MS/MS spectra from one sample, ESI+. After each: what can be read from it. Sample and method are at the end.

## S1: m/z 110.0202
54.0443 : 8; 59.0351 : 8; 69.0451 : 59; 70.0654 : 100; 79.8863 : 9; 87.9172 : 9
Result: Unknown. Retention 391 s.

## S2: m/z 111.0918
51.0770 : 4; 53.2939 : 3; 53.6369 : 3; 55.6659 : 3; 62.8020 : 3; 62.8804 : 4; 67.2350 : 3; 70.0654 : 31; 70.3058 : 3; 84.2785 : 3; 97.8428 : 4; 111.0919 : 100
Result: The ion is C6H11N2+. A better scan would help confirm this. Retention 398 s.
Peak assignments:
m/z 70.0654 C4H8N+ loss of C2H3N
m/z 111.0919 precursor

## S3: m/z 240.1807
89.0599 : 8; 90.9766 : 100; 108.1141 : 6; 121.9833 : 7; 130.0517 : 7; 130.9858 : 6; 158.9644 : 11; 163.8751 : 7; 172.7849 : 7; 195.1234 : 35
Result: Losses from the precursor: C2H7N to 195.1234. Retention 401 s.

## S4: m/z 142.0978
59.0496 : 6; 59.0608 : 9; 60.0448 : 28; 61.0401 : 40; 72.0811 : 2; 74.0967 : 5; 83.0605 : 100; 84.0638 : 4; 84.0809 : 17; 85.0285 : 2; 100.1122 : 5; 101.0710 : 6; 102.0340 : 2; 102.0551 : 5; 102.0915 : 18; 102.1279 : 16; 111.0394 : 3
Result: Best ion formula, uncertain: C6H12N3O+. Retention 379 s.
Peak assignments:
m/z 59.0496 C3H7O+ loss of C3H5N3
m/z 59.0608 C2H7N2+ loss of C4H5NO
m/z 60.0448 C2H6NO+ loss of C4H6N2
m/z 74.0967 C4H12N+ loss of C2N2O
m/z 83.0605 C4H7N2+ loss of C2H5NO
m/z 84.0809 C5H10N+ loss of CH2N2O
m/z 101.0710 C4H9N2O+ loss of C2H3N
m/z 102.0915 C5H12NO+ loss of CN2

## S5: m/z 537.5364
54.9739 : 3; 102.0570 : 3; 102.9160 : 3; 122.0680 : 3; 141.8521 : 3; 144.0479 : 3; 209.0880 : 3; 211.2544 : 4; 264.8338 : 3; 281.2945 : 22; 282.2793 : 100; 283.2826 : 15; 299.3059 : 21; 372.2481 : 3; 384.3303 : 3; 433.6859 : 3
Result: Formula candidates: C34H69N2O2+ 0.59. Top candidate: [M+H]+ of C34H68N2O2. Assuming C34H69N2O2+: assigned ions: 299.3059 C18H39N2O+, 282.2793 C18H36NO+, 281.2945 C18H37N2+. Retention 400 s.

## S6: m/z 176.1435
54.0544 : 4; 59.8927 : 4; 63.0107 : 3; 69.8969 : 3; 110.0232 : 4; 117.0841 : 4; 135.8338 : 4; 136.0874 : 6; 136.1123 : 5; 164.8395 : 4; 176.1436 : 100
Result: Best ion formula, uncertain: C12H18N+. Retention 406 s.

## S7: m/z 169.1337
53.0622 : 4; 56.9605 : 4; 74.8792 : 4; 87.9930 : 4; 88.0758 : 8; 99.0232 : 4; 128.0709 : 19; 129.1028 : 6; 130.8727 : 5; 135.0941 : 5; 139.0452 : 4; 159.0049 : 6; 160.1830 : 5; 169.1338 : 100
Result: Small ions: 129.1028 C6H13N2O+, 88.0758 C4H10NO+. Retention 406 s.

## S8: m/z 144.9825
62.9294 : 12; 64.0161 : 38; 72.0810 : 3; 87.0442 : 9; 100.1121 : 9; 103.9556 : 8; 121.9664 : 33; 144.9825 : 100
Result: Not annotated. Retention 383 s.

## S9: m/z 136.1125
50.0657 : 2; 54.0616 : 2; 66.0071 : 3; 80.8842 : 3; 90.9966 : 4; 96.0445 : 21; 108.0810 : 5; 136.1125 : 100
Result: The ion is C9H14N+. A better scan would help confirm this. Retention 405 s.

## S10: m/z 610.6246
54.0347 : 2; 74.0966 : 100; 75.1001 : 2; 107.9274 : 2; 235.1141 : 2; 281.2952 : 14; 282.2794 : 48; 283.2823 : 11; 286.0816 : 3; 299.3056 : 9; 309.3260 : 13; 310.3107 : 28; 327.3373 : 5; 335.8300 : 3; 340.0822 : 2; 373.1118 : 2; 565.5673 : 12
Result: Losses from the precursor: C2H7N to 565.5673. Formula candidates: C38H80N3O2+ 0.80. Top candidate: [M+H]+ of C38H79N3O2. Assuming C38H80N3O2+: peaks explained: 565.5673 C36H73N2O2+, 327.3373 C20H43N2O+, 310.3107 C20H40NO+, 309.3260 C20H41N2+, 299.3056 C18H39N2O+, 282.2794 C18H36NO+, 281.2952 C18H37N2+, 74.0966 C4H12N+. Retention 401 s.

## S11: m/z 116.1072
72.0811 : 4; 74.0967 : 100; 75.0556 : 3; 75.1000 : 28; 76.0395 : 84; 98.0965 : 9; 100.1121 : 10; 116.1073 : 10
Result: The ion is C6H14NO+. Much of the strong signal is not assigned to this ion. Retention 381 s.

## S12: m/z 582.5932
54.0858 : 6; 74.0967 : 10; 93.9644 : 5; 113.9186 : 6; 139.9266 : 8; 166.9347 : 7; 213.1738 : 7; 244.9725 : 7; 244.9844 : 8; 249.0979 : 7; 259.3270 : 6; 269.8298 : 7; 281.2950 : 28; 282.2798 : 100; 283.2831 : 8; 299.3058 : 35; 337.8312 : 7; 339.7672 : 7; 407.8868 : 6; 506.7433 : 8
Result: Tentatively N-[2-(hexadecanoylamino)ethyl]octadecanamide, CCCCCCCCCCCCCCCCCC(=O)NCCNC(=O)CCCCCCCCCCCCCCC or a related isomer (C36H72N2O2, [M+NH4]+). A better scan would help confirm this. Retention 406 s.
Chance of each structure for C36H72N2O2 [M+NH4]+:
N-[2-(hexadecanoylamino)ethyl]octadecanamide, CCCCCCCCCCCCCCCCCC(=O)NCCNC(=O)CCCCCCCCCCCCCCC (59%)
none of these (41%)
Peak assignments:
m/z 74.0967 C4H12N+
m/z 281.2950 C18H37N2+
m/z 282.2798 C18H36NO+
m/z 299.3058 C18H39N2O+

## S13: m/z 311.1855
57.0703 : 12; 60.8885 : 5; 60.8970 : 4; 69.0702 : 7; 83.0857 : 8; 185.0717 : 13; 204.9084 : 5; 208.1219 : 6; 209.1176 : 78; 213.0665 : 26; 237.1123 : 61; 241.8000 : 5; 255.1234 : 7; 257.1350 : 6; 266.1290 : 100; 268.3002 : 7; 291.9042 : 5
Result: Losses from the precursor: C2H7N to 266.1290. Small ions: 83.0857 C6H11+, 69.0702 C5H9+, 57.0703 C4H9+. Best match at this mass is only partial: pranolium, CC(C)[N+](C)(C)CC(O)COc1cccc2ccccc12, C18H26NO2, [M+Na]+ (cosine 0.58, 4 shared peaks). Retention 376 s.

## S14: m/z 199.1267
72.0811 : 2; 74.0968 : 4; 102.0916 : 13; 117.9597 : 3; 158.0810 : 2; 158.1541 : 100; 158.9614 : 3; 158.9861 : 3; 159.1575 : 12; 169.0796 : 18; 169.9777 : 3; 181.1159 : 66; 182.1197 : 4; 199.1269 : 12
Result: Losses from the precursor: H2O to 181.1159. Retention 379 s.

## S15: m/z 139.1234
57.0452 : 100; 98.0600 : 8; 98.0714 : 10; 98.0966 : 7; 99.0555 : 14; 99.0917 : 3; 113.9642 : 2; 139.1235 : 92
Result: Best ion formula, uncertain: C8H15N2+. Retention 379 s.
Peak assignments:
m/z 57.0452 C2H5N2+ loss of C6H10
m/z 98.0966 C6H12N+ loss of C2H3N
m/z 139.1235 precursor

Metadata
Species: Staphylococcus aureus
MS platform: Q Exactive
Preparation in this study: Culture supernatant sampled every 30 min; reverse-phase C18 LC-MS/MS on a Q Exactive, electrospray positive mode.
Medium: cation-adjusted Mueller-Hinton broth
Material: culture supernatant
Strain: USA300
Method: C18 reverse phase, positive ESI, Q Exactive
Time: 150 min
Data set: U01 Staphylococcus Aureus USA300 Orbitrap Tandem MS
